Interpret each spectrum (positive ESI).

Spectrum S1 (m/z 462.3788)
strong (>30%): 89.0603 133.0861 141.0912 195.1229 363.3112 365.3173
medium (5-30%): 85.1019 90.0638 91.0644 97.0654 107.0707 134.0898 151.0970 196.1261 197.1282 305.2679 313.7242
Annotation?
Ion C25H52NO6+, likely [M+NH4]+ of C25H48O6; structure open. A better scan would help confirm this. It comes off at 682 s.
Assigned peaks: m/z 363.3112 C20H43O5+ (loss of C5H9NO); m/z 195.1229 C8H19O5+; m/z 151.0970 C6H15O4+; m/z 141.0912 C8H13O2+; m/z 107.0707 C4H11O3+; m/z 97.0654 C6H9O+; m/z 85.1019 C6H13+

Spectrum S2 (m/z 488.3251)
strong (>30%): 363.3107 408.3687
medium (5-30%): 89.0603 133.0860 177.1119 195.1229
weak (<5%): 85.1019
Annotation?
Losses from the precursor: SO3 to 408.3687. Fragments with one fitting formula: 133.0860 C6H13O3+, 89.0603 C4H9O2+. It comes off at 676 s.

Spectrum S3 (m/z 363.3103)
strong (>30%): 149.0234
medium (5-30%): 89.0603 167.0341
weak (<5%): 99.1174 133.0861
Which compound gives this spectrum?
Ion C20H43O5+, likely [M+H]+ of C20H42O5; structure open. It comes off at 681 s.

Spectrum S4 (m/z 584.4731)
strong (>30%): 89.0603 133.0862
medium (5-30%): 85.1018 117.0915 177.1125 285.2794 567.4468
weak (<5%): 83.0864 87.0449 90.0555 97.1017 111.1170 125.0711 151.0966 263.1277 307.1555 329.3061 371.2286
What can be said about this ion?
[M+NH4]+ of C30H62O9; a weak lead is CCCCCCCCCCCCCCOCCOCCOCCOCCOCCOCCOCCOCCO or something close to it. Likely class: Organooxygen compounds. It comes off at 677 s.
Candidates for C30H62O9 [M+NH4]+, with the chance of each: 64% CCCCCCCCCCCCCCOCCOCCOCCOCCOCCOCCOCCOCCO; 36% other
Assigned peaks: m/z 567.4468 C30H63O9+ (loss of NH3); m/z 371.2286 C16H35O9+; m/z 285.2794 C18H37O2+; m/z 177.1125 C8H17O4+; m/z 133.0862 C6H13O3+; m/z 117.0915 C6H13O2+; m/z 97.1017 C7H13+; m/z 89.0603 C4H9O2+; m/z 85.1018 C6H13+

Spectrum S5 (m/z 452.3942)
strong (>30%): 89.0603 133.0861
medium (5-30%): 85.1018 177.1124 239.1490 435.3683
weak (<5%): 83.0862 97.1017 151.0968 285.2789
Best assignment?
Likely CCCCCCCCCCCCCCOCCOCCOCCOCCOCCO or a close isomer (C24H50O6, [M+NH4]+). Likely class: Organooxygen compounds. It comes off at 678 s.
Candidates for C24H50O6 [M+NH4]+, with the chance of each: 73% CCCCCCCCCCCCCCOCCOCCOCCOCCOCCO; 27% other
Assigned peaks: m/z 435.3683 C24H51O6+ (loss of NH3); m/z 239.1490 C10H23O6+; m/z 151.0968 C6H15O4+; m/z 97.1017 C7H13+; m/z 85.1018 C6H13+

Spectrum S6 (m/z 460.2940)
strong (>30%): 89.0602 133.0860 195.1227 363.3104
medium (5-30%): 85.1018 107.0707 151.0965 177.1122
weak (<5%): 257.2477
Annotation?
Likely CCCCCCCCCCCCOCCOCCOCCOCCOS(=O)(=O)O or a close isomer (C20H42O8S, [M+NH4]+). Likely class: Organic sulfuric acids and derivatives. It comes off at 674 s.
Candidates for C20H42O8S [M+NH4]+, with the chance of each: 75% CCCCCCCCCCCCOCCOCCOCCOCCOS(=O)(=O)O; 25% other
Assigned peaks: m/z 363.3104 C20H43O5+ (loss of H3NO3S); m/z 257.2477 C16H33O2+; m/z 195.1227 C8H19O5+; m/z 177.1122 C8H17O4+; m/z 151.0965 C6H15O4+; m/z 133.0860 C6H13O3+; m/z 107.0707 C4H11O3+; m/z 89.0602 C4H9O2+; m/z 85.1018 C6H13+

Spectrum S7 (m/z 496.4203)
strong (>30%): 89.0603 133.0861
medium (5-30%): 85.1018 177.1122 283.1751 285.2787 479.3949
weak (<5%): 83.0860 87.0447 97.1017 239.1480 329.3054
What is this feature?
[M+NH4]+ of C26H54O7; a weak lead is 3,6,9,12,15,18-Hexaoxadotriacontan-1-ol, CCCCCCCCCCCCCCOCCOCCOCCOCCOCCOCCO or something close to it. It comes off at 679 s.
Candidates for C26H54O7 [M+NH4]+, with the chance of each: 59% 3,6,9,12,15,18-Hexaoxadotriacontan-1-ol, CCCCCCCCCCCCCCOCCOCCOCCOCCOCCOCCO; 41% other
Assigned peaks: m/z 479.3949 C26H55O7+ (loss of NH3); m/z 283.1751 C12H27O7+; m/z 97.1017 C7H13+; m/z 85.1018 C6H13+

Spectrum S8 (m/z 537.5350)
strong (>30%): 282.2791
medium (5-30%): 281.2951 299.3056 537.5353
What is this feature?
Likely N-[2-(hexadecanoylamino)ethyl]hexadecanamide, CCCCCCCCCCCCCCCC(=O)NCCNC(=O)CCCCCCCCCCCCCCC or a close isomer (C34H68N2O2, [M+H]+). Likely class: Fatty Acyls. It comes off at 670 s.
Candidates for C34H68N2O2 [M+H]+, with the chance of each: 73% N-[2-(hexadecanoylamino)ethyl]hexadecanamide, CCCCCCCCCCCCCCCC(=O)NCCNC(=O)CCCCCCCCCCCCCCC; 4% 2-hexyl-N-[2-(2-hexyldecanoylamino)ethyl]decanamide, CCCCCCCCC(CCCCCC)C(=O)NCCNC(=O)C(CCCCCC)CCCCCCCC; 23% other
Assigned peaks: m/z 537.5353 precursor; m/z 299.3056 C18H39N2O+; m/z 282.2791 C18H36NO+; m/z 281.2951 C18H37N2+

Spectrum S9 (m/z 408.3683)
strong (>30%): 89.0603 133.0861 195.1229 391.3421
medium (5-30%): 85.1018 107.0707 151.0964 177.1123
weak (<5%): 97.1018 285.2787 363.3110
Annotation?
[M+NH4]+ of C22H46O5; a weak lead is 2-[2-[2-(2-tetradecoxyethoxy)ethoxy]ethoxy]ethanol, CCCCCCCCCCCCCCOCCOCCOCCOCCO or something close to it. Likely class: Organooxygen compounds. It comes off at 680 s.
Candidates for C22H46O5 [M+NH4]+, with the chance of each: 69% 2-[2-[2-(2-tetradecoxyethoxy)ethoxy]ethoxy]ethanol, CCCCCCCCCCCCCCOCCOCCOCCOCCO; 31% other
Assigned peaks: m/z 391.3421 C22H47O5+ (loss of NH3); m/z 195.1229 C8H19O5+; m/z 151.0964 C6H15O4+; m/z 107.0707 C4H11O3+; m/z 97.1018 C7H13+; m/z 85.1018 C6H13+

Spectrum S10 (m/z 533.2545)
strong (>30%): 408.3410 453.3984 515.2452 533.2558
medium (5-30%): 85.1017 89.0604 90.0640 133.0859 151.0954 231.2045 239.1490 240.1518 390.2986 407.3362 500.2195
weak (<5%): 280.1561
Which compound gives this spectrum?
Best ion formula, uncertain: C33H33N4O3+. A better scan would help confirm this. It comes off at 684 s.

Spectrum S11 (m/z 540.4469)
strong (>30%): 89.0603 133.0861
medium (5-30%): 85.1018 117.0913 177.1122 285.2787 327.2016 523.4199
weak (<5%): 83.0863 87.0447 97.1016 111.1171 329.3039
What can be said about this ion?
[M+NH4]+ of C28H58O8; a weak lead is CCCCCCCCCCCCCCOCCOCCOCCOCCOCCOCCOCCO or something close to it. Likely class: Organooxygen compounds. It comes off at 677 s.
Candidates for C28H58O8 [M+NH4]+, with the chance of each: 53% CCCCCCCCCCCCCCOCCOCCOCCOCCOCCOCCOCCO; 47% other
Assigned peaks: m/z 327.2016 C14H31O8+; m/z 285.2787 C18H37O2+; m/z 117.0913 C6H13O2+; m/z 97.1016 C7H13+; m/z 85.1018 C6H13+

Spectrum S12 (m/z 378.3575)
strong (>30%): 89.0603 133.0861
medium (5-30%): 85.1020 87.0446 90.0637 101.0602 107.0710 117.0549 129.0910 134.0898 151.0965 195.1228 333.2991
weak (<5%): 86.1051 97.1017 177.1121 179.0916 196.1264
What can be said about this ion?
Ion C21H48NO4+, likely [M+NH4]+ of C21H44O4; structure open. Likely class: Organooxygen compounds. It comes off at 667 s.
Candidates for C21H44O4 [M+NH4]+, with the chance of each: 46% 2-[2-(2-pentadecoxyethoxy)ethoxy]ethanol, CCCCCCCCCCCCCCCOCCOCCOCCO; 54% other
Assigned peaks: m/z 151.0965 C6H15O4+; m/z 129.0910 C7H13O2+; m/z 117.0549 C5H9O3+; m/z 107.0710 C4H11O3+; m/z 101.0602 C5H9O2+; m/z 87.0446 C4H7O2+; m/z 85.1020 C6H13+

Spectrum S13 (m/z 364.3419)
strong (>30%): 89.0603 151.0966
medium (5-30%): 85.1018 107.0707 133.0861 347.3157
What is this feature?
[M+NH4]+ of C20H42O4; a weak lead is 2-[2-(2-tetradecoxyethoxy)ethoxy]ethanol, CCCCCCCCCCCCCCOCCOCCOCCO or something close to it. Likely class: Organooxygen compounds. It comes off at 680 s.
Candidates for C20H42O4 [M+NH4]+, with the chance of each: 61% 2-[2-(2-tetradecoxyethoxy)ethoxy]ethanol, CCCCCCCCCCCCCCOCCOCCOCCO; 39% other
Assigned peaks: m/z 347.3157 C20H43O4+ (loss of NH3); m/z 151.0966 C6H15O4+; m/z 107.0707 C4H11O3+; m/z 85.1018 C6H13+

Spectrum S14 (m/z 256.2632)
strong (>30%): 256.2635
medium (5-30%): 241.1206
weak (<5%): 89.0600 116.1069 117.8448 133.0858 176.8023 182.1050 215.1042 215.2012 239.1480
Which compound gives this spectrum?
Ion formula C16H34NO+; adduct and structure open. A better scan would help confirm this. It comes off at 676 s.

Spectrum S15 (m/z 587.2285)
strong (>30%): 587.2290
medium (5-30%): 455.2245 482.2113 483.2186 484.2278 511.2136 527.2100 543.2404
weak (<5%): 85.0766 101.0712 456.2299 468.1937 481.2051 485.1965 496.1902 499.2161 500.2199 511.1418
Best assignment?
Ion C35H31N4O5+, likely [M+H]+ of C35H30N4O5; structure open. Likely class: Tetrapyrroles and derivatives. It comes off at 683 s.
Candidates for C35H30N4O5 [M+H]+, with the chance of each: 44% C=CC1=C(C)c2cc3[nH]c(c(C=CC(=O)O)c3C)c3c4nc(cc5[nH]c(cc1n2)c(C)c5C=C)C(C)=C4C(=O)C3C(=O)OC; 56% other
Assigned peaks: m/z 587.2290 precursor; m/z 543.2404 C34H31N4O3+ (loss of CO2); m/z 511.2136 C33H27N4O2+ (loss of C2H4O3); m/z 511.1418 C33H21NO5+•; m/z 496.1902 C32H24N4O2+•; m/z 485.1965 C28H27N3O5+•; m/z 484.2278 C34H30NO2+; m/z 481.2051 C34H27NO2+•; m/z 468.1937 C28H26N3O4+; m/z 455.2245 C31H27N4+; m/z 101.0712 C4H9N2O+; m/z 85.0766 C4H9N2+

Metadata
Source given for the study: environmental samples
Acquired on: Q Exactive
Preparation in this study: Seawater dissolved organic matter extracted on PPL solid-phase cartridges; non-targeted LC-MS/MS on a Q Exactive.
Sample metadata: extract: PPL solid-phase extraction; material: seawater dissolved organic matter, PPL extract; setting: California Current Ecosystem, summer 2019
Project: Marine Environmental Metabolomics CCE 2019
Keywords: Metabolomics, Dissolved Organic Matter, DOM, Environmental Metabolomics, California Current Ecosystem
